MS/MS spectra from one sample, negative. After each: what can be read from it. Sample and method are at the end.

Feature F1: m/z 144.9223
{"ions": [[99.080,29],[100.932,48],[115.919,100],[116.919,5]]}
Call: Reads as inorganic or metal-containing ion. RT = 1.1 min Energy setting: 21.5.

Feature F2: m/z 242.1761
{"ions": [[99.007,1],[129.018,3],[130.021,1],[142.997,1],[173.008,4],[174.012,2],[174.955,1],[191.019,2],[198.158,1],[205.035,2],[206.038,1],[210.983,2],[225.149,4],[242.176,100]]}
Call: Best ion formula, uncertain: C13H24NO3-. This scan alone may not settle the call. RT = 1.0 min Energy setting: 21.5.

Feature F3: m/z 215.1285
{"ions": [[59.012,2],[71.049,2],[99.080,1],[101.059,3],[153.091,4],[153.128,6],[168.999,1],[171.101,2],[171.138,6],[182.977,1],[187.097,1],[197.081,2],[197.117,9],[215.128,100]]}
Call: Losses from the precursor: H2O to 197.117, C2H4 to 187.097, CO2 to 171.138. No formula scored well. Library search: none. RT = 1.0 min Energy setting: 21.5.

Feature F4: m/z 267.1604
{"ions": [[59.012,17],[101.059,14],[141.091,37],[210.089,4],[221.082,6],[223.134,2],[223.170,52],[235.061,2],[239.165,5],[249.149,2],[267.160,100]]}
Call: Ion formula C15H23O4-; adduct and structure open. RT = 1.1 min Energy setting: 21.5.

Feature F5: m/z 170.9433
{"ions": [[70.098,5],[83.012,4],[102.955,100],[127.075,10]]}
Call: Reads as inorganic or metal-containing ion. RT = 0.9 min Energy setting: 21.5.

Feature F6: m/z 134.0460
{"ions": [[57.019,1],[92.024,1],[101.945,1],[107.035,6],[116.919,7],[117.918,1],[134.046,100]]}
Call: Best ion formula, uncertain: C4H8NO4-. This scan alone may not settle the call. RT = 0.9 min Energy setting: 21.5.

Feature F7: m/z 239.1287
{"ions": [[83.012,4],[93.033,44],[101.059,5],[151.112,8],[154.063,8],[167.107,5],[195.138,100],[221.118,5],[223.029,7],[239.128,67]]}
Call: C13H19O4-; most likely C13H20O4 as [M-H]-. No structure assigned. This scan alone may not settle the call. The spectrum may be mixed. RT = 1.1 min Energy setting: 21.5.
Peak assignments: 239.128 C13H19O4- precursor; 221.118 C13H17O3- (H2O lost); 195.138 C12H19O2- (CO2 lost); 151.112 C10H15O- (C3H4O3 lost)

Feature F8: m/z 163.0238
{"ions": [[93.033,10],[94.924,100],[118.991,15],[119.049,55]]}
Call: Reads as inorganic or metal-containing ion. This scan alone may not settle the call. RT = 0.9 min Energy setting: 21.5.

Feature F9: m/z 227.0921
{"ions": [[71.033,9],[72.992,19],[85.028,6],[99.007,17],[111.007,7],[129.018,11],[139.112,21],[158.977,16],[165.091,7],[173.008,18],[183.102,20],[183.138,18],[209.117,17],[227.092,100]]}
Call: Losses from the precursor: CO2 to 183.102. No formula scored well. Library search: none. The spectrum may be mixed. RT = 1.0 min Energy setting: 21.5.

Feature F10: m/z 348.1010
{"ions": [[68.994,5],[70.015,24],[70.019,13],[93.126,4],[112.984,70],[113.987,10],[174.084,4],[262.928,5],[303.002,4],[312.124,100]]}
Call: Ion formula C18H19ClNO4-; adduct and structure open. This ion alone may not settle the call. The spectrum may be mixed. RT = 0.9 min Energy setting: 21.5.

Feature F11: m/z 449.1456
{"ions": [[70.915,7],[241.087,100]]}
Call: Best ion formula, uncertain: C22H25O10-. This scan alone may not settle the call. RT = 1.0 min Energy setting: 21.5.
Peak assignments: 241.087 C15H13O3-

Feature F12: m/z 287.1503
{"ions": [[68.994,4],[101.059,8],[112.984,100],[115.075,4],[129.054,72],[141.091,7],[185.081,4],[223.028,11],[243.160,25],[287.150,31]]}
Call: Best ion formula, uncertain: C14H23O6-. This ion alone may not settle the call. The spectrum may be mixed. RT = 1.0 min Energy setting: 21.5.

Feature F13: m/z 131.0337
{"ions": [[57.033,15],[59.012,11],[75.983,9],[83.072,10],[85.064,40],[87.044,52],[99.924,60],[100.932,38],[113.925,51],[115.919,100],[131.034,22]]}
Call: Losses from the precursor: CO2 to 87.044. No formula scored well. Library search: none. The spectrum may be mixed. RT = 1.0 min Energy setting: 21.5.

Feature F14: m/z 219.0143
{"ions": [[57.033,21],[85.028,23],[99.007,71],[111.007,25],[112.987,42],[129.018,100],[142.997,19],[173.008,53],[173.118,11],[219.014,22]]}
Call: Ion formula C7H7O8-; adduct and structure open. This scan alone may not settle the call. The spectrum may be mixed. RT = 1.0 min Energy setting: 21.5.

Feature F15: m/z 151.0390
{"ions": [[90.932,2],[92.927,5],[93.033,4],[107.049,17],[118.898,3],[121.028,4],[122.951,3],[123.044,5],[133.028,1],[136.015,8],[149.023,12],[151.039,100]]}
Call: Losses from the precursor: CO to 123.044, CH2O to 121.028, CO2 to 107.049. No formula scored well. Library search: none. RT = 1.0 min Energy setting: 21.5.

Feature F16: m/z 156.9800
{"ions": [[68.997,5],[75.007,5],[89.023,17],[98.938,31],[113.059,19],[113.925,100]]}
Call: Reads as inorganic or metal-containing ion. This scan alone may not settle the call. RT = 1.0 min Energy setting: 21.5.

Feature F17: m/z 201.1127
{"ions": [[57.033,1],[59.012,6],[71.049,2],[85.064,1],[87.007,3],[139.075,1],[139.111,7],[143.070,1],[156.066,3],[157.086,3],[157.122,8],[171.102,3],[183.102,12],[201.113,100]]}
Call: C10H17O4-; most likely C10H18O4 as [M-H]-. No structure assigned. RT = 1.0 min Energy setting: 21.5.

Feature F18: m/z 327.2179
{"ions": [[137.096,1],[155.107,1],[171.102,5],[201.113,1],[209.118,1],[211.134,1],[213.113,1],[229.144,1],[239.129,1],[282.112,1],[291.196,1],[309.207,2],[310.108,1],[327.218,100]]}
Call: Ion formula C18H31O5-; adduct and structure open. RT = 1.0 min Energy setting: 21.5.
Peak assignments: 327.218 C18H31O5- precursor; 309.207 C18H29O4- (H2O lost); 291.196 C18H27O3- (2 H2O lost); 239.129 C13H19O4- (C5H12O lost); 229.144 C12H21O4- (C6H10O lost); 213.113 C11H17O4-; 211.134 C12H19O3-; 209.118 C12H17O3-; 201.113 C10H17O4-; 155.107 C9H15O2-

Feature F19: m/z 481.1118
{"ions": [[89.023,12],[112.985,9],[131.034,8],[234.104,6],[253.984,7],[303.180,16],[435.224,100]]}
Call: Best ion formula, uncertain: C19H26ClO12-. This scan alone may not settle the call. Some main peaks are unassigned, so the spectrum may be mixed. RT = 1.0 min Energy setting: 21.5.

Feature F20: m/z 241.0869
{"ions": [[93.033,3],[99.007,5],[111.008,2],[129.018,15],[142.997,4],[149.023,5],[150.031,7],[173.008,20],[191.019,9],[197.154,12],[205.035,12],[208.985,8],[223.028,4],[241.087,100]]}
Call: Best ion formula, uncertain: C15H13O3-. May be an in-source fragment. The spectrum may be mixed. RT = 1.0 min Energy setting: 21.5.

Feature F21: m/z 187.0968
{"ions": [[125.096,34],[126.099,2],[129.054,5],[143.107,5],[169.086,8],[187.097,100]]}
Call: C9H15O4-; most likely C9H16O4 as [M-H]-. No structure assigned. RT = 1.0 min Energy setting: 21.5.

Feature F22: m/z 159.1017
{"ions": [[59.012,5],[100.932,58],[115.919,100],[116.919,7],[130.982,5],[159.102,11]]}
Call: Reads as inorganic or metal-containing ion. The spectrum may be mixed. RT = 1.0 min Energy setting: 21.5.

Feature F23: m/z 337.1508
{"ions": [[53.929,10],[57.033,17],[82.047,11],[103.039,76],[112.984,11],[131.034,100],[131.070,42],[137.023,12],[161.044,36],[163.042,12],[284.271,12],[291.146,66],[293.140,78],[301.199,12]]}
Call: Best ion formula, uncertain: C14H25O9-. This scan alone may not settle the call. RT = 1.0 min Energy setting: 21.5.

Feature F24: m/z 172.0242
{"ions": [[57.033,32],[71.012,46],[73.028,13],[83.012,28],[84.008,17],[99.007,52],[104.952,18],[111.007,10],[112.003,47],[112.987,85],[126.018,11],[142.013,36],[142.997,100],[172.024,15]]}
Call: Losses from the precursor: CH2O to 142.013, CH2O2 to 126.018, C2H4O2 to 112.003. No formula scored well. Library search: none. RT = 0.9 min Energy setting: 21.5.

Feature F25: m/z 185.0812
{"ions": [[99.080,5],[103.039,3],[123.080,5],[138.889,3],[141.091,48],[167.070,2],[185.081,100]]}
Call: C9H13O4-; most likely C9H14O4 as [M-H]-. No structure assigned. RT = 1.0 min Energy setting: 21.5.

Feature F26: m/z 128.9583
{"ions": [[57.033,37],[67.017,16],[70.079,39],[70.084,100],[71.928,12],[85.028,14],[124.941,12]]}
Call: Reads as inorganic or metal-containing ion. This scan alone may not settle the call. RT = 1.0 min Energy setting: 21.5.

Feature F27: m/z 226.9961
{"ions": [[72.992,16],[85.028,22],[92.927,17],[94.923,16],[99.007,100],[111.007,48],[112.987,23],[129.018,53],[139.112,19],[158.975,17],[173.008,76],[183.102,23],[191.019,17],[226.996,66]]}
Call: Best ion formula, uncertain: C6H8ClO7-. This ion alone may not settle the call. RT = 0.9 min Energy setting: 21.5.

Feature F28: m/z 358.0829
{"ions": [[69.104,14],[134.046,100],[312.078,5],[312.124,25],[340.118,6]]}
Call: Best ion formula, uncertain: C12H16N5O6S-. RT = 0.9 min Energy setting: 21.5.
Peak assignments: 312.078 C11H14N5O4S- (CH2O2 lost); 134.046 C4H8NO4-

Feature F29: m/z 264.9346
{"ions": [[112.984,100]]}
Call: Reads as salt cluster ion (C4H4O8Na2K-). RT = 0.9 min Energy setting: 21.5.

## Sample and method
Sample origin: Solanum lycopersicum
Instrument: Thermo Q Exactive Plus Orbitrap
Sample: extract: isopropanol/chloroform/methanol lipid extraction; treatment: hypoxia (48 h waterlogging); strain: Moneymaker; material: roots; method: C30 reversed phase, negative mode; chromatography: Reversed phase; Thermo Accucore C30 (150 x 2.1mm,2.6um)
Project: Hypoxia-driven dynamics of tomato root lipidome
